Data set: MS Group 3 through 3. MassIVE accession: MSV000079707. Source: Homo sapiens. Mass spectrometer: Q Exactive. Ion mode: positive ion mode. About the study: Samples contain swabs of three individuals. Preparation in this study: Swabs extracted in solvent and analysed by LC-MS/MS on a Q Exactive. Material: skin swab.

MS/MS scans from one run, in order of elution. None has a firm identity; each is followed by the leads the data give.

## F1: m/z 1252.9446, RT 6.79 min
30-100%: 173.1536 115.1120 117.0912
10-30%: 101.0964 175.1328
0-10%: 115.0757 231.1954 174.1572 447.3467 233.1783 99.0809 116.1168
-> By mass alone: 117.0912 C6H13O2+, 115.1120 C7H15O+, 115.0757 C6H11O2+, 101.0964 C6H13O+. No confident formula. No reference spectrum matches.

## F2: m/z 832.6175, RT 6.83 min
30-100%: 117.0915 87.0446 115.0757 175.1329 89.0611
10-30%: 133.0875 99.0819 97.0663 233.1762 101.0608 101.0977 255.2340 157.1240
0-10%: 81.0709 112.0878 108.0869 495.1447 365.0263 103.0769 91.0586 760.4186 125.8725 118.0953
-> By mass alone: 117.0915 C6H13O2+, 115.0757 C6H11O2+, 87.0446 C4H7O2+. No confident formula. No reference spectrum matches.

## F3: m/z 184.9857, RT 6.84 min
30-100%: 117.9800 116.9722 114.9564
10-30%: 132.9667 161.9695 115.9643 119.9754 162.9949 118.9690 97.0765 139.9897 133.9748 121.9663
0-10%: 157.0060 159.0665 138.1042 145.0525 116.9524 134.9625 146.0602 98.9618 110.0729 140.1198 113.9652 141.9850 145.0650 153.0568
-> Likely inorganic or metal-containing ion.

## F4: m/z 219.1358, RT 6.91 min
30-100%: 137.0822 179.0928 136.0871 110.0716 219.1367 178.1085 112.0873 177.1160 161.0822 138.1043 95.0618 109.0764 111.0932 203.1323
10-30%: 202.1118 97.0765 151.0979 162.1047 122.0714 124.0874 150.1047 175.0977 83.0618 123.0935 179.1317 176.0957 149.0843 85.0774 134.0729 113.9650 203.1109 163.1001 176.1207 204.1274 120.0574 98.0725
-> Composition C10H15N6+; not identified further.

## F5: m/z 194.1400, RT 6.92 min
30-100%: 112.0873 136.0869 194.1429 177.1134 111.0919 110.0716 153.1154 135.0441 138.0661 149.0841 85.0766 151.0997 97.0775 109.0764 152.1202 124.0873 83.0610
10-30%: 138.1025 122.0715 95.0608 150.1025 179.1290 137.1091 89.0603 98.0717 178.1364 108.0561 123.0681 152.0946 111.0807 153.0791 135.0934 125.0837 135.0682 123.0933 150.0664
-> Neutral losses: NH3 to 177.1134. Ranked ion formulas (unconfirmed): C9H16N5+ (66% of fragment height). If right, neutral C9H15N5, [M+H]+. If C9H16N5+: assigned ions: 150.1025 C8H12N3+, 138.1025 C7H12N3+, 136.0869 C7H10N3+, 124.0873 C6H10N3+, 122.0715 C6H8N3+, 112.0873 C5H10N3+, 111.0919 C6H11N2+, 110.0716 C5H8N3+, 109.0764 C6H9N2+, 108.0561 C5H6N3+, 98.0717 C4H8N3+, 95.0608 C5H7N2+, 85.0766 C4H9N2+, 83.0610 C4H7N2+. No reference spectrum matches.

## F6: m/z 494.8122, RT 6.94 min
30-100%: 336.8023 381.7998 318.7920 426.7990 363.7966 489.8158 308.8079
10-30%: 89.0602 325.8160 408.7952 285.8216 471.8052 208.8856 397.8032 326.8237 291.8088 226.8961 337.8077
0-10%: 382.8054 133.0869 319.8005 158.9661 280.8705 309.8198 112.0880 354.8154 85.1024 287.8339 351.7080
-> Likely inorganic or metal-containing ion.

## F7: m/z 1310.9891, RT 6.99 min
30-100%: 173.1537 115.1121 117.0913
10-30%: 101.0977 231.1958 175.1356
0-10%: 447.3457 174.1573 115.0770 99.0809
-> By mass alone: 117.0913 C6H13O2+, 115.1121 C7H15O+, 99.0809 C6H11O+. No confident formula. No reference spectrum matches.

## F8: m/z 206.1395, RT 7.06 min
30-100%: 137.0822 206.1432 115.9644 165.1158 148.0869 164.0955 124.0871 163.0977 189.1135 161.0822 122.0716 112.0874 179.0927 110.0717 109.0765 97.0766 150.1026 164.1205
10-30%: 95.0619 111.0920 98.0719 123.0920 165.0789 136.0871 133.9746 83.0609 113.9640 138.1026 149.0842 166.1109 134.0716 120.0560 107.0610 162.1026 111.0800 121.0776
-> Neutral losses: NH3 to 189.1135, C2H7N to 161.0822. By mass alone: 162.1026 C9H12N3+, 150.1026 C8H12N3+, 148.0869 C8H10N3+, 138.1026 C7H12N3+, 137.0822 C6H9N4+, 136.0871 C7H10N3+, 124.0871 C6H10N3+, 111.0920 C6H11N2+, 109.0765 C6H9N2+, 107.0610 C6H7N2+, 97.0766 C5H9N2+, 83.0609 C4H7N2+. No confident formula. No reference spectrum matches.

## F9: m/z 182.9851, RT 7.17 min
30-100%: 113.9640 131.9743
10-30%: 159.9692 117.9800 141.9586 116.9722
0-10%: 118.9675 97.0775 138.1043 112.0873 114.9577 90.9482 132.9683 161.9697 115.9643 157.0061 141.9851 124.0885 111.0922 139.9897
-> Likely inorganic or metal-containing ion.

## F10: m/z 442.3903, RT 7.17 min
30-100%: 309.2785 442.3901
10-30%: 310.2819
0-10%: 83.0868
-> Ranked ion formulas (unconfirmed): C26H52NO4+ (27% of fragment height). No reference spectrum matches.

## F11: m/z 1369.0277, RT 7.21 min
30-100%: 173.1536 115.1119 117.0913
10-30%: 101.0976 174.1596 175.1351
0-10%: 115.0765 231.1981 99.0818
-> By mass alone: 117.0913 C6H13O2+, 115.1119 C7H15O+. No confident formula. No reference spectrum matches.

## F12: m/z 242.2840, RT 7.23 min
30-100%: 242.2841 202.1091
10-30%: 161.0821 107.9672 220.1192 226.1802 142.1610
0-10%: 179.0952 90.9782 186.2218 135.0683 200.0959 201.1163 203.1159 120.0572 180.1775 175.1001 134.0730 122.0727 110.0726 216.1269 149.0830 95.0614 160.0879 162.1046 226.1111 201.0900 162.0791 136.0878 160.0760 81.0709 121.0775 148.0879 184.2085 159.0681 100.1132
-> Best ion formula, uncertain: C16H36N+. Much of the strong signal is not assigned to this ion.

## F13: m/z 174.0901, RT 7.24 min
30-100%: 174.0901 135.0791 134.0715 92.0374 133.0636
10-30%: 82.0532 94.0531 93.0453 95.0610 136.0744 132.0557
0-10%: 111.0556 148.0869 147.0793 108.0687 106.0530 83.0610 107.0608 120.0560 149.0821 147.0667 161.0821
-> By mass alone: 147.0667 C7H7N4+, 132.0557 C7H6N3+, 107.0608 C6H7N2+, 95.0610 C5H7N2+. No confident formula. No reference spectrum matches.

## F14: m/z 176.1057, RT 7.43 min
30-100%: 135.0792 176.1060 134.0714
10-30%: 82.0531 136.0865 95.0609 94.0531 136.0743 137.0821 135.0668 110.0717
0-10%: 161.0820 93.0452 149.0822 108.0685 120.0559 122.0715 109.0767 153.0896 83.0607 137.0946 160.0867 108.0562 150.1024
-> By mass alone: 136.0865 C7H10N3+, 134.0714 C7H8N3+, 122.0715 C6H8N3+, 109.0767 C6H9N2+. No confident formula. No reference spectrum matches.

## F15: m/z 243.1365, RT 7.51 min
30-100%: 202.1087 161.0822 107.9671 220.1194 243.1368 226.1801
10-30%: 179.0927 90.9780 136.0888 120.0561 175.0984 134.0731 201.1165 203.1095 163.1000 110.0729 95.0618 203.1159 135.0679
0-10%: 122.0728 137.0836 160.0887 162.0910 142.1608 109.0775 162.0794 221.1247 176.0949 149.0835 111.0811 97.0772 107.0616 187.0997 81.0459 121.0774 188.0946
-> Composition C12H15N6+; not identified further. This ion alone may not settle the call.

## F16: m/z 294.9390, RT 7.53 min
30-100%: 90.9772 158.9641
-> Likely inorganic or metal-containing ion.
